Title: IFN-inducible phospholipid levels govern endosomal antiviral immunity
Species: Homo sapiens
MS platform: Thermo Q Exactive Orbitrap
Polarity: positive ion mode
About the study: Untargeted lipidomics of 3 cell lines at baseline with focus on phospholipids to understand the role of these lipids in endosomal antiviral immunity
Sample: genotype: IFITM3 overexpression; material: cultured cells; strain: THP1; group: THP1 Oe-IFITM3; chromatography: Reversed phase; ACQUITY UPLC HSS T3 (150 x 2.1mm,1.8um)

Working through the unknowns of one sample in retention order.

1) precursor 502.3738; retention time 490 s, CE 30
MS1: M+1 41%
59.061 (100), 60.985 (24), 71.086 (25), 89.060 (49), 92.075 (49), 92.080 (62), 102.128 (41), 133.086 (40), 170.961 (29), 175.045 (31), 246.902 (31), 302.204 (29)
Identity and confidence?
Ion formula probably C27H52NO7+. A better scan would help confirm this. Some main peaks are unassigned, so the spectrum may be mixed.

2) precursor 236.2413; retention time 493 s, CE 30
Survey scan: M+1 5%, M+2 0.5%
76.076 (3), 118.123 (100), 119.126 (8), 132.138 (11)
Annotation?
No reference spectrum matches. Formula: undetermined.

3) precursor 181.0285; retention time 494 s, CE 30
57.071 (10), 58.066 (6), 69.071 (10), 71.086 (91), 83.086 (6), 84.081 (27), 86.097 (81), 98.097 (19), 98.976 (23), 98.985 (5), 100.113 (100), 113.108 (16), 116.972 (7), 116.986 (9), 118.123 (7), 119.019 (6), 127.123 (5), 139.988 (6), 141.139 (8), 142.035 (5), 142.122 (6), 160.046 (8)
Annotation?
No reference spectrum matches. Formula: undetermined. By mass alone: 69.071 C5H9+. The spectrum may be mixed.

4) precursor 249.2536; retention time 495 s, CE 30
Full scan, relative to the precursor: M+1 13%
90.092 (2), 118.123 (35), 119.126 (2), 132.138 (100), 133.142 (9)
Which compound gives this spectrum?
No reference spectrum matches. Formula: undetermined. By mass alone: 132.138 C7H18NO+, 118.123 C6H16NO+.

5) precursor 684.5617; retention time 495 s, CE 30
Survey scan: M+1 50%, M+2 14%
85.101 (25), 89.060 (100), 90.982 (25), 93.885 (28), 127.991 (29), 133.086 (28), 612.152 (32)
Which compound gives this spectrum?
C36H78NO10+; most likely C36H74O10 as [M+NH4]+. No structure assigned.
Ranked candidates for C36H74O10 [M+NH4]+: CCCCCCCCCCOCCOCCOCCOCCOCCOCCOCCOCCOCCOCCCCCCCC (0.12); CCCCCCCCCCCCOCCOCCOCCOCCOCCOCCOCCOCCOCCOCCCCCC (0.05); CCCCCCCCCCCCCCCCCCOCCOCCOCCOCCOCCOCCOCCOCCOCCO (0.04); CCCCCCCCCCCCCCCCOCC(C)OCC(C)OCCOCCOCCOCCOCCOCCOCCO (0.04); something else (0.75)
Peaks: 85.101: C6H13+

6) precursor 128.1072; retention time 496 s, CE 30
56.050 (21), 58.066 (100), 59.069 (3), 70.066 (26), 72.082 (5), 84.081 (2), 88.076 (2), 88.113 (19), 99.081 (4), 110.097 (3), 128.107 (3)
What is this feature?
C7H14NO+; most likely C7H13NO as [M+H]+. No structure assigned. The spectrum may be mixed.
Peaks: 128.107: precursor; 72.082: C4H10N+ (C3H4O lost); 70.066: C4H8N+ (C3H6O lost); 58.066: C3H8N+ (C4H6O lost); 56.050: C3H6N+ (C4H8O lost)

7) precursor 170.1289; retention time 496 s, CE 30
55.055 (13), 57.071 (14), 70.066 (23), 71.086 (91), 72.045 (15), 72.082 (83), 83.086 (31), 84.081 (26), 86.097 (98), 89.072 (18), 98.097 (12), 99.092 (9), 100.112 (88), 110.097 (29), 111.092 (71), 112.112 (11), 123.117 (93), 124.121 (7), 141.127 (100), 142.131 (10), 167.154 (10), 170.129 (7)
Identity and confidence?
Ion formula probably C8H16N3O+. The spectrum may be mixed.
Peaks: 170.129: precursor; 112.112: C7H14N+ (CH2N2O lost); 111.092: C6H11N2+ (C2H5NO lost); 110.097: C7H12N+ (CH4N2O lost); 100.112: C6H14N+ (C2H2N2O lost); 99.092: C5H11N2+ (C3H5NO lost); 98.097: C6H12N+ (C2H4N2O lost); 89.072: C3H9N2O+ (C5H7N lost); 86.097: C5H12N+ (C3H4N2O lost); 84.081: C5H10N+ (C3H6N2O lost); 83.086: C6H11+ (C2H5N3O lost); 72.082: C4H10N+ (C4H6N2O lost); 72.045: C3H6NO+ (C5H10N2 lost); 71.086: C5H11+ (C3H5N3O lost); 70.066: C4H8N+; 57.071: C4H9+; 55.055: C4H7+

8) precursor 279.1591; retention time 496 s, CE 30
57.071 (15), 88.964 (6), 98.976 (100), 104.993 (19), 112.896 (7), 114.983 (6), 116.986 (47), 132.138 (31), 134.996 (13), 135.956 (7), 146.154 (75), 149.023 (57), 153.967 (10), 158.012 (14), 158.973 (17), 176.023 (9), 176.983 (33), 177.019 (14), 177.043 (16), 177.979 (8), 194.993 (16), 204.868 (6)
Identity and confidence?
Ion formula C16H23O4+; adduct and structure open. Some main peaks are unassigned, so the spectrum may be mixed. The spectrum may be mixed.

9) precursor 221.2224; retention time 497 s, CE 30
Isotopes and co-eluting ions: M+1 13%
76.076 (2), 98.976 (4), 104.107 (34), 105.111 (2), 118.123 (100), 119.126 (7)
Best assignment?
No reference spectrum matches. Formula: undetermined. By mass alone: 118.123 C6H16NO+, 104.107 C5H14NO+.

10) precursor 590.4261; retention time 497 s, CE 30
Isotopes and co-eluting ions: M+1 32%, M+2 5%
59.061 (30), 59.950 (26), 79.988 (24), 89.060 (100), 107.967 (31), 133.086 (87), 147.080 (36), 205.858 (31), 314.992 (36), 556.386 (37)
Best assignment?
Ion formula probably C31H60NO9+.
Peaks: 556.386: C30H54NO8+ (CH6O lost)

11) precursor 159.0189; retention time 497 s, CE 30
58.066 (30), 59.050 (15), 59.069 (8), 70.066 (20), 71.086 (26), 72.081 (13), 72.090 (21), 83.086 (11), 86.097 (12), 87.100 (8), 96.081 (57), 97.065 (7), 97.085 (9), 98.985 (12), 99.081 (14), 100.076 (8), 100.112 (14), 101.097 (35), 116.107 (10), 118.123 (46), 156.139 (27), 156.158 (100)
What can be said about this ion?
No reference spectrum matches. Formula: undetermined. The spectrum may be mixed.

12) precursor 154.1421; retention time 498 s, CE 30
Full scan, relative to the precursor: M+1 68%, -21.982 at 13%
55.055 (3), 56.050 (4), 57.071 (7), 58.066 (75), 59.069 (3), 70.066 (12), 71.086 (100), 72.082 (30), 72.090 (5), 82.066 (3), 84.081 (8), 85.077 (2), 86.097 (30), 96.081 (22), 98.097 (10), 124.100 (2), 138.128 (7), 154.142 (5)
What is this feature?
Ion formula C9H17N2+; adduct and structure open. What was isolated is the M+1 isotope of that ion.

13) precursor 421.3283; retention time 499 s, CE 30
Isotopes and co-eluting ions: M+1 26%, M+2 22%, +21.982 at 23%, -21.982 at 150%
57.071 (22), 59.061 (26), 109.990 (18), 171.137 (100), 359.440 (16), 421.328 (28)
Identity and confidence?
Ion formula probably C24H46NaO4+. This ion alone may not settle the call.

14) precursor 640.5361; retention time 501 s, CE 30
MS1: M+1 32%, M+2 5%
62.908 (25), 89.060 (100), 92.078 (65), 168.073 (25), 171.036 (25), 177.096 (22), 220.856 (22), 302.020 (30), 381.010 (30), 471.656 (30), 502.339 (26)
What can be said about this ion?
Ion formula probably C34H74NO9+. A better scan would help confirm this. Some main peaks are unassigned, so the spectrum may be mixed.

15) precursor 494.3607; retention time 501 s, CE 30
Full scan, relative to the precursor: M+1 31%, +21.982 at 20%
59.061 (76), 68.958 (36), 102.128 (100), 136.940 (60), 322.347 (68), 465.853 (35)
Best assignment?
Ion formula probably C25H53NO6P+. A better scan would help confirm this. Some main peaks are unassigned, so the spectrum may be mixed.

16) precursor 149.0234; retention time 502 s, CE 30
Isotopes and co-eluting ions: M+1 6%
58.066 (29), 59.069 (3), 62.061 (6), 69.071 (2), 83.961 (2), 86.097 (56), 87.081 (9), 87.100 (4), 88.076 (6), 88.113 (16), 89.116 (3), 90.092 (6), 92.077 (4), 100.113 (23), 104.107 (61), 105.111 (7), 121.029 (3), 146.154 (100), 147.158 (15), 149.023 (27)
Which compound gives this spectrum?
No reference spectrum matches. Formula: undetermined.

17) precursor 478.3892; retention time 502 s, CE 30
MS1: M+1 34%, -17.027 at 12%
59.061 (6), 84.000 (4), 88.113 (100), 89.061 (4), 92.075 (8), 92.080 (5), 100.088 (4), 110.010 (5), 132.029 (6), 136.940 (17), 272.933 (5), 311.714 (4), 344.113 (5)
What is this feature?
Ion formula probably C29H52NO4+.
Peaks: 132.029: C4H6NO4+; 88.113: C5H14N+

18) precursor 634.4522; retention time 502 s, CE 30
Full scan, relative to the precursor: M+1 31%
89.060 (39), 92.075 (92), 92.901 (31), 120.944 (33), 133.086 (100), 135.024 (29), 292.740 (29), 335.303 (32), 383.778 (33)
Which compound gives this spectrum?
Tentatively Nonoxynol-9, CCCCCCCCCc1ccc(OCCOCCOCCOCCOCCOCCOCCOCCOCCO)cc1 (C33H60O10, [M+NH4]+). Some main peaks are unassigned, so the spectrum may be mixed.

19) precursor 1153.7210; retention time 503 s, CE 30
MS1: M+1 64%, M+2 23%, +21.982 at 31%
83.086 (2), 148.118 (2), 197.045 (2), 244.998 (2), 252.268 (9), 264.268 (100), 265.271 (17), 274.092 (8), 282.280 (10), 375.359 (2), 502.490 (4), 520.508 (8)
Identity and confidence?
Ion formula C57H105N2O21+; adduct and structure open.

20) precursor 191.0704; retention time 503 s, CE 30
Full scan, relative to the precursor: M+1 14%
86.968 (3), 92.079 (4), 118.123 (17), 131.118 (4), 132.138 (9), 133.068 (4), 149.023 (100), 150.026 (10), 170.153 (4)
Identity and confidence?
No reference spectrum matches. Formula: undetermined. Mass differences fit C3H6 to 149.023.

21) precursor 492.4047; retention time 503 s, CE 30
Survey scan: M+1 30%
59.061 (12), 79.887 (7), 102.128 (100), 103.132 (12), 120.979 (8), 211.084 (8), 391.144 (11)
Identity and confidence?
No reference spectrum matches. Candidate ion formulas, none certain: C30H54NO4+ 0.51. If right, neutral C30H53NO4, [M+H]+. By mass alone: 102.128 C6H16N+.

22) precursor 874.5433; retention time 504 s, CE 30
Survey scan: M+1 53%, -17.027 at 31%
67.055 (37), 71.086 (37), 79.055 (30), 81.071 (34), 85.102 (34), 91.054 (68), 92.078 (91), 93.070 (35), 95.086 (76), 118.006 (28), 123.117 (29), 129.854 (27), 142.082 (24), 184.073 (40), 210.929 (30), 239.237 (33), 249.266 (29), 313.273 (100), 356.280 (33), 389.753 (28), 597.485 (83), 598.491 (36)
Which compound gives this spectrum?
Ion formula C45H81NO13P+; adduct and structure open.
